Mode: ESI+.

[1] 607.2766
- DOMINANT (above 40% of base peak): 122.097 [C8H12N+]
- INTERMEDIATE (10-40%): 607.276 [C32H39N4O8+ precursor] / 450.205 / 452.180 [C24H26N3O6+ (C8H13NO2 lost)]
- MINOR (below 10%): 589.265 [C32H37N4O7+ (H2O lost)] / 120.081 [C8H10N+] / 305.112 [C15H17N2O5+] / 424.223 [C24H30N3O4+ (C8H9NO4 lost)] / 444.213 [C23H30N3O6+ (C9H9NO2 lost)] / 426.202 [C23H28N3O5+ (C9H11NO3 lost)] / 275.104 / 470.193 [C24H28N3O7+ (C8H11NO lost)] / 164.071
Best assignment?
Ion formula probably C32H39N4O8+. Retention time: 299 s.
Candidates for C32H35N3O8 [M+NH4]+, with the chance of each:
- COc1cc(C2C(C(=O)Nc3ccc(C)cc3C)C(=O)CC(C)(O)C2C(=O)Nc2ccc(C)cc2C)cc([N+](=O)[O-])c1O, p=0.05
- COc1cc(C2C(C(=O)Nc3cccc(C)c3C)C(=O)CC(C)(O)C2C(=O)Nc2cccc(C)c2C)cc([N+](=O)[O-])c1O, p=0.03
- COc1cc(C2C(C(=O)Nc3cc(C)ccc3C)C(=O)CC(C)(O)C2C(=O)Nc2cc(C)ccc2C)cc([N+](=O)[O-])c1O, p=0.03
- other, p=0.89

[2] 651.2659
- DOMINANT (above 40% of base peak): 482.192 [C25H28N3O7+ (C8H11NO3 lost)] / 452.182 [C24H26N3O6+ (C9H13NO4 lost)]
- INTERMEDIATE (10-40%): 651.266 [C33H39N4O10+ precursor] / 456.213 [C24H30N3O6+ (C9H9NO4 lost)] / 426.203 [C23H28N3O5+] / 512.203 [C26H30N3O8+ (C7H9NO2 lost)] / 408.193 [C23H26N3O4+]
- MINOR (below 10%): 621.258 [C32H37N4O9+ (CH2O lost)] / 438.201 [C24H28N3O5+] / 382.213 [C22H28N3O3+]
Annotation?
Likely formula C33H38N4O10 ([M+H]+, ion C33H39N4O10+). This scan alone may not settle the call. Retention time: 299 s.

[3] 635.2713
- DOMINANT (above 40% of base peak): 482.192 [C25H28N3O7+ (C8H11NO2 lost)] / 426.202 [C23H28N3O5+] / 635.269 [C33H39N4O9+ precursor] / 456.213 [C24H30N3O6+ (C9H9NO3 lost)] / 452.181 [C24H26N3O6+ (C9H13NO3 lost)]
- INTERMEDIATE (10-40%): 605.260 [C32H37N4O8+ (CH2O lost)] / 382.212 [C22H28N3O3+] / 408.192 [C23H26N3O4+] / 587.249 [C32H35N4O7+ (CH4O2 lost)]
- MINOR (below 10%): 305.113 [C15H17N2O5+] / 406.174 [C23H24N3O4+] / 380.196 [C22H26N3O3+]
Annotation?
Ion formula probably C33H39N4O9+. Retention time: 299 s.

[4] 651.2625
- DOMINANT (above 40% of base peak): 482.192 [C25H28N3O7+ (C8H11NO3 lost)]
- INTERMEDIATE (10-40%): 452.181 [C24H26N3O6+ (C9H13NO4 lost)] / 426.202 [C23H28N3O5+] / 456.213 [C24H30N3O6+ (C9H9NO4 lost)] / 408.188 [C17H30NO10+]
- MINOR (below 10%): 496.210 / 466.196 [C25H28N3O6+ (C8H11NO4 lost)] / 382.211 [C22H28N3O3+] / 337.370 / 621.270
What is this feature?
Likely formula C33H38N4O10 ([M+H]+, ion C33H39N4O10+). This scan alone may not settle the call. Retention time: 291 s.

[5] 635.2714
- DOMINANT (above 40% of base peak): 482.192 [C25H28N3O7+ (C8H11NO2 lost)]
- INTERMEDIATE (10-40%): 635.269 [C33H39N4O9+ precursor] / 452.181 [C24H26N3O6+ (C9H13NO3 lost)] / 605.260 [C32H37N4O8+ (CH2O lost)] / 456.213 [C24H30N3O6+ (C9H9NO3 lost)] / 426.202 [C23H28N3O5+]
- MINOR (below 10%): 408.191 [C23H26N3O4+] / 587.249
Which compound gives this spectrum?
Ion formula probably C33H39N4O9+. Retention time: 297 s.

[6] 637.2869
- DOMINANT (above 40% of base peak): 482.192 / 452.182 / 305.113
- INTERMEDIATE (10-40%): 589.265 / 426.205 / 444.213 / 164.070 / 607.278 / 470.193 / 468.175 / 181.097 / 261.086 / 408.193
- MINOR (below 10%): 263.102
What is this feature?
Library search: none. Formula candidates: C33H41N4O9+ (score 0.15, explains 100%). Precursor loses CH2O to 607.278. Retention time: 297 s.

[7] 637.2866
- DOMINANT (above 40% of base peak): 482.192 [C25H28N3O7+ (C8H13NO2 lost)]
- INTERMEDIATE (10-40%): 398.171 [C21H24N3O5+] / 468.176 [C24H26N3O7+ (C9H15NO2 lost)] / 452.182 [C24H26N3O6+ (C9H15NO3 lost)] / 637.285 [C33H41N4O9+ precursor] / 331.092 [C16H15N2O6+] / 607.275 [C32H39N4O8+ (CH2O lost)] / 261.087 [C13H13N2O4+] / 619.275 [C33H39N4O8+ (H2O lost)] / 589.264 [C32H37N4O7+ (CH4O2 lost)] / 305.113 [C15H17N2O5+]
- MINOR (below 10%): 426.202 [C23H28N3O5+] / 456.212 [C24H30N3O6+ (C9H11NO3 lost)] / 450.166 [C24H24N3O6+ (C9H17NO3 lost)]
Identity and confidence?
Ion formula probably C33H41N4O9+. Retention time: 295 s.

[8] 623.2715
- DOMINANT (above 40% of base peak): 605.260 [C32H37N4O8+ (H2O lost)] / 623.269 [C32H39N4O9+ precursor] / 122.097 [C8H12N+]
- INTERMEDIATE (10-40%): 575.249 [C31H35N4O7+ (CH4O2 lost)]
- MINOR (below 10%): 436.187 [C24H26N3O5+ (C8H13NO4 lost)] / 163.039 [C9H7O3+] / 332.045 / 545.232 / 428.219 [C23H30N3O5+ (C9H9NO4 lost)] / 603.508 / 289.288 / 423.871 / 452.543 / 323.130
Identity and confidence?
Likely formula C32H38N4O9 ([M+H]+, ion C32H39N4O9+). This scan alone may not settle the call. Retention time: 301 s.

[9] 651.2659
- DOMINANT (above 40% of base peak): 482.193 [C25H28N3O7+ (C8H11NO3 lost)]
- INTERMEDIATE (10-40%): 452.180 [C24H26N3O6+ (C9H13NO4 lost)] / 651.265 [C33H39N4O10+ precursor] / 456.212 [C24H30N3O6+ (C9H9NO4 lost)] / 514.182 [C25H28N3O9+ (C8H11NO lost)] / 426.202 [C23H28N3O5+] / 122.096 [C8H12N+]
- MINOR (below 10%): 621.255 [C32H37N4O9+ (CH2O lost)] / 408.195 [C28H26NO2+] / 382.215 / 165.091 [C10H13O2+] / 377.454 / 337.782
Annotation?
Likely formula C33H38N4O10 ([M+H]+, ion C33H39N4O10+). This scan alone may not settle the call. Retention time: 300 s.

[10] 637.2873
- DOMINANT (above 40% of base peak): 482.192 [C25H28N3O7+ (C8H13NO2 lost)] / 398.171 [C21H24N3O5+] / 468.176 [C24H26N3O7+ (C9H15NO2 lost)] / 619.276 [C33H39N4O8+ (H2O lost)] / 331.092 [C16H15N2O6+] / 637.286 [C33H41N4O9+ precursor]
- INTERMEDIATE (10-40%): 452.181 [C24H26N3O6+ (C9H15NO3 lost)] / 261.087 [C13H13N2O4+] / 500.203 [C25H30N3O8+ (C8H11NO lost)] / 470.191 [C24H28N3O7+ (C9H13NO2 lost)] / 589.266 [C32H37N4O7+ (CH4O2 lost)] / 305.113 [C15H17N2O5+] / 607.275 [C32H39N4O8+ (CH2O lost)] / 456.213 [C24H30N3O6+ (C9H11NO3 lost)]
What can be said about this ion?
Ion formula probably C33H41N4O9+. Retention time: 294 s.

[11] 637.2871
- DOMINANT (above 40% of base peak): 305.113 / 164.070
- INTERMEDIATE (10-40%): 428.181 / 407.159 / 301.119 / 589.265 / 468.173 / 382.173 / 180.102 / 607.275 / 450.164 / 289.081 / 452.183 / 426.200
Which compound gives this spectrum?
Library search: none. No formula scored well. Precursor loses CH2O to 607.275. Retention time: 284 s.

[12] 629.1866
- DOMINANT (above 40% of base peak): 345.096 [C18H17O7+] / 163.039 [C9H7O3+]
- INTERMEDIATE (10-40%): 259.060 [C14H11O5+] / 407.112 [C23H19O7+] / 381.096 [C21H17O7+] / 303.086 [C16H15O6+] / 409.094 [C22H17O8+] / 467.133 [C25H23O9+ (C6H10O5 lost)] / 123.044 [C7H7O2+] / 205.050 [C11H9O4+]
- MINOR (below 10%): 449.120 / 327.087 [C18H15O6+] / 287.055 [C15H11O6+] / 247.061 [C13H11O5+]
What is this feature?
Likely formula C31H32O14 ([M+H]+, ion C31H33O14+). Retention time: 291 s.

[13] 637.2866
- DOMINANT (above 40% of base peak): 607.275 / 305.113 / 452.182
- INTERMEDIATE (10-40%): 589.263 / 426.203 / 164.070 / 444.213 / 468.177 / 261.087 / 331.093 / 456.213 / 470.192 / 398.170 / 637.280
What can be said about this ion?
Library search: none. Formula candidates: C33H41N4O9+ (score 0.15, explains 100%). Precursor loses CH2O to 607.275. Retention time: 300 s.

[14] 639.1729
- DOMINANT (above 40% of base peak): 147.044 [C9H7O2+] / 355.081 [C19H15O7+] / 189.055 [C11H9O3+]
- INTERMEDIATE (10-40%): 247.060 [C13H11O5+] / 477.118 [C26H21O9+ (C6H10O5 lost)] / 235.023 [C11H7O6+] / 409.176 / 231.065 [C13H11O4+] / 289.070 [C15H13O6+]
- MINOR (below 10%): 365.103 [C21H17O6+] / 393.095 [C22H17O7+] / 207.029 [C10H7O5+] / 123.044 [C7H7O2+] / 313.069
What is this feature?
Likely formula C32H30O14 ([M+H]+, ion C32H31O14+). Retention time: 284 s.

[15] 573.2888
- DOMINANT (above 40% of base peak): 573.287 [C26H46NaO12+ precursor]
- INTERMEDIATE (10-40%): 411.235 [C20H36NaO7+ (C6H10O5 lost)] / 371.168 [C16H28NaO8+]
- MINOR (below 10%): 555.276 [C26H44NaO11+ (H2O lost)] / 401.180 / 337.388 / 537.270 / 564.605 / 538.209 / 90.930
Which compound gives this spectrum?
Likely formula C26H46O12 ([M+Na]+, ion C26H46NaO12+). This scan alone may not settle the call. Retention time: 290 s.

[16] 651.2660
- DOMINANT (above 40% of base peak): 482.192 [C25H28N3O7+ (C8H11NO3 lost)] / 651.266 [C33H39N4O10+ precursor] / 452.181 [C24H26N3O6+ (C9H13NO4 lost)]
- INTERMEDIATE (10-40%): 456.212 [C24H30N3O6+ (C9H9NO4 lost)] / 512.203 [C26H30N3O8+ (C7H9NO2 lost)] / 426.201 [C23H28N3O5+] / 621.255 [C32H37N4O9+ (CH2O lost)] / 408.191 [C23H26N3O4+] / 438.202 [C24H28N3O5+]
- MINOR (below 10%): 382.213 [C22H28N3O3+] / 514.179 / 315.135 [C17H19N2O4+]
Which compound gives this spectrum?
Ion formula probably C33H39N4O10+. This scan alone may not settle the call. Retention time: 293 s.

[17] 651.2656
- DOMINANT (above 40% of base peak): 456.212 [C24H30N3O6+ (C9H9NO4 lost)] / 426.202 [C23H28N3O5+] / 651.264 [C33H39N4O10+ precursor] / 482.193 [C25H28N3O7+ (C8H11NO3 lost)]
- INTERMEDIATE (10-40%): 452.183 [C24H26N3O6+ (C9H13NO4 lost)] / 382.212 [C22H28N3O3+] / 514.182 [C25H28N3O9+ (C8H11NO lost)] / 621.252 [C32H37N4O9+ (CH2O lost)]
- MINOR (below 10%): 408.192 [C23H26N3O4+] / 512.207 / 125.874
What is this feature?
Likely formula C33H38N4O10 ([M+H]+, ion C33H39N4O10+). This scan alone may not settle the call. Retention time: 288 s.

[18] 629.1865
- DOMINANT (above 40% of base peak): 345.096 [C18H17O7+]
- INTERMEDIATE (10-40%): 163.039 [C9H7O3+] / 259.059 [C14H11O5+] / 407.112 [C23H19O7+] / 303.087 [C16H15O6+] / 381.095 [C21H17O7+] / 467.133 [C25H23O9+ (C6H10O5 lost)] / 409.091 [C22H17O8+] / 205.050 [C11H9O4+] / 123.044 [C7H7O2+]
- MINOR (below 10%): 327.086 [C18H15O6+] / 287.055 [C15H11O6+] / 453.064 [C19H17O13+ (C12H16O lost)] / 285.079
What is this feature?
Likely formula C31H32O14 ([M+H]+, ion C31H33O14+). Retention time: 285 s.

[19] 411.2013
- DOMINANT (above 40% of base peak): 411.201 [C21H31O8+ precursor] / 163.039 [C9H7O3+] / 249.149 [C15H21O3+ (C6H10O5 lost)] / 69.034 [C4H5O+]
- INTERMEDIATE (10-40%): 213.128 [C15H17O+ (C6H14O7 lost)] / 231.138 [C15H19O2+ (C6H12O6 lost)] / 151.075 [C9H11O2+] / 127.039 [C6H7O3+] / 393.187 / 193.086 [C11H13O3+] / 231.087 [C10H15O6+ (C11H16O2 lost)] / 189.127 [C13H17O+] / 109.029 [C6H5O2+]
- MINOR (below 10%): 163.111 [C11H15O+]
Identity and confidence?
Likely formula C21H30O8 ([M+H]+, ion C21H31O8+). This scan alone may not settle the call. Retention time: 297 s.

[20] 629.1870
- DOMINANT (above 40% of base peak): 345.097 [C18H17O7+] / 163.039 [C9H7O3+]
- INTERMEDIATE (10-40%): 259.060 [C14H11O5+] / 407.112 [C23H19O7+] / 303.085 [C16H15O6+] / 467.132 [C25H23O9+ (C6H10O5 lost)] / 381.095 [C21H17O7+] / 409.091 [C22H17O8+] / 123.044 [C7H7O2+] / 205.050 [C11H9O4+]
- MINOR (below 10%): 327.086 [C18H15O6+] / 287.055 [C15H11O6+] / 321.059 [C15H13O8+] / 203.071 [C12H11O3+]
Best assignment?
Likely formula C31H32O14 ([M+H]+, ion C31H33O14+). Retention time: 290 s.

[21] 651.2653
- DOMINANT (above 40% of base peak): 482.192 [C25H28N3O7+ (C8H11NO3 lost)] / 651.265 [C33H39N4O10+ precursor] / 452.181 [C24H26N3O6+ (C9H13NO4 lost)]
- INTERMEDIATE (10-40%): 512.202 [C26H30N3O8+ (C7H9NO2 lost)] / 408.191 [C23H26N3O4+] / 621.255 [C32H37N4O9+ (CH2O lost)] / 438.202 [C24H28N3O5+]
- MINOR (below 10%): 456.210 / 426.202 [C23H28N3O5+] / 315.134 / 406.175
Annotation?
Ion formula probably C33H39N4O10+. This scan alone may not settle the call. Retention time: 294 s.

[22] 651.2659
- DOMINANT (above 40% of base peak): 482.192 [C25H28N3O7+ (C8H11NO3 lost)] / 651.265 [C33H39N4O10+ precursor] / 452.181 [C24H26N3O6+ (C9H13NO4 lost)]
- INTERMEDIATE (10-40%): 512.203 [C26H30N3O8+ (C7H9NO2 lost)] / 408.192 [C23H26N3O4+] / 621.256 [C32H37N4O9+ (CH2O lost)] / 438.203 [C24H28N3O5+]
- MINOR (below 10%): 488.204 / 426.202 [C23H28N3O5+] / 315.134 / 406.176
What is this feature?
Likely formula C33H38N4O10 ([M+H]+, ion C33H39N4O10+). This scan alone may not settle the call. Retention time: 298 s.

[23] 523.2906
- DOMINANT (above 40% of base peak): 523.291 [C28H43O9+ precursor]
- INTERMEDIATE (10-40%): 505.279 [C28H41O8+ (H2O lost)] / 305.174 [C18H25O4+] / 165.091 [C10H13O2+]
- MINOR (below 10%): 487.264 / 291.158 [C17H23O4+] / 337.402 / 333.170 [C19H25O5+ (C9H18O4 lost)] / 337.369 / 319.191 [C19H27O4+] / 434.939 / 249.110 / 89.892 / 138.857
Identity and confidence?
Likely formula C28H42O9 ([M+H]+, ion C28H43O9+). This scan alone may not settle the call. Retention time: 301 s.

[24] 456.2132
- DOMINANT (above 40% of base peak): 456.213 [C24H30N3O6+ precursor] / 426.202 [C23H28N3O5+ (CH2O lost)] / 382.212 [C22H28N3O3+ (C2H2O3 lost)]
- MINOR (below 10%): 259.144 [C15H19N2O2+ (C9H11NO4 lost)]
Identity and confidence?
Ion formula C24H30N3O6+; adduct and structure open. This scan alone may not settle the call. Retention time: 289 s.

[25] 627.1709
- DOMINANT (above 40% of base peak): 283.060 [C16H11O5+] / 163.039 [C9H7O3+] / 123.044 [C7H7O2+] / 127.039 [C6H7O3+] / 147.044 [C9H7O2+]
- INTERMEDIATE (10-40%): 107.049 [C7H7O+] / 295.060 [C17H11O5+] / 389.102 [C23H17O6+] / 313.071 [C17H13O6+] / 289.070 [C15H13O6+] / 271.060 [C15H11O5+] / 135.044 [C8H7O2+]
- MINOR (below 10%): 267.065 [C16H11O4+] / 261.075 [C14H13O5+]
Annotation?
Likely formula C31H30O14 ([M+H]+, ion C31H31O14+). Retention time: 287 s.

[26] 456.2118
- DOMINANT (above 40% of base peak): 426.202 [C23H28N3O5+ (CH2O lost)] / 382.211
- INTERMEDIATE (10-40%): 265.119 [C13H17N2O4+ (C11H13NO2 lost)]
- MINOR (below 10%): 259.144 [C15H19N2O2+ (C9H11NO4 lost)] / 157.159 [C10H21O+] / 247.109 [C13H15N2O3+] / 133.013 [C4H5O5+] / 356.787 / 261.192 / 86.991 / 318.288 / 167.056
Identity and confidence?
Ion formula probably C24H30N3O6+. This scan alone may not settle the call. Retention time: 290 s.

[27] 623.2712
- DOMINANT (above 40% of base peak): 122.097 [C8H12N+]
- INTERMEDIATE (10-40%): 623.270 [C32H39N4O9+ precursor] / 305.114 [C15H17N2O5+] / 428.218 [C23H30N3O5+ (C9H9NO4 lost)]
- MINOR (below 10%): 410.205 / 235.107 [C12H15N2O3+] / 124.112 [C8H14N+] / 605.264 [C32H37N4O8+ (H2O lost)] / 163.076 [C10H11O2+] / 307.129 [C15H19N2O5+] / 426.200 / 317.112 [C16H17N2O5+] / 163.039 [C9H7O3+] / 336.876
Identity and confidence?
Likely formula C32H38N4O9 ([M+H]+, ion C32H39N4O9+). This scan alone may not settle the call. Retention time: 299 s.

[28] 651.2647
- DOMINANT (above 40% of base peak): 456.213 [C24H30N3O6+ (C9H9NO4 lost)] / 426.202 [C23H28N3O5+] / 651.265 [C33H39N4O10+ precursor]
- INTERMEDIATE (10-40%): 482.192 [C25H28N3O7+ (C8H11NO3 lost)] / 382.212 [C22H28N3O3+] / 452.181 [C24H26N3O6+ (C9H13NO4 lost)] / 621.254 [C32H37N4O9+ (CH2O lost)]
- MINOR (below 10%): 408.192 [C23H26N3O4+]
What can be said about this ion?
Likely formula C33H38N4O10 ([M+H]+, ion C33H39N4O10+). This scan alone may not settle the call. Retention time: 286 s.

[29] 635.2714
- DOMINANT (above 40% of base peak): 635.271 [C33H39N4O9+ precursor] / 456.212 [C24H30N3O6+ (C9H9NO3 lost)] / 426.202 [C23H28N3O5+]
- INTERMEDIATE (10-40%): 482.190 [C25H28N3O7+ (C8H11NO2 lost)] / 605.259 [C32H37N4O8+ (CH2O lost)] / 382.213 [C22H28N3O3+]
- MINOR (below 10%): 587.248 [C32H35N4O7+ (CH4O2 lost)] / 122.097 [C8H12N+] / 591.281 [C32H39N4O7+ (CO2 lost)] / 452.181 [C24H26N3O6+ (C9H13NO3 lost)] / 553.338 / 503.756 / 482.863
Which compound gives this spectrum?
Likely formula C33H38N4O9 ([M+H]+, ion C33H39N4O9+). This scan alone may not settle the call. Retention time: 300 s.

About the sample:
Sample origin: Neoblechnum brasiliense
MS platform: Orbitrap Fusion
Run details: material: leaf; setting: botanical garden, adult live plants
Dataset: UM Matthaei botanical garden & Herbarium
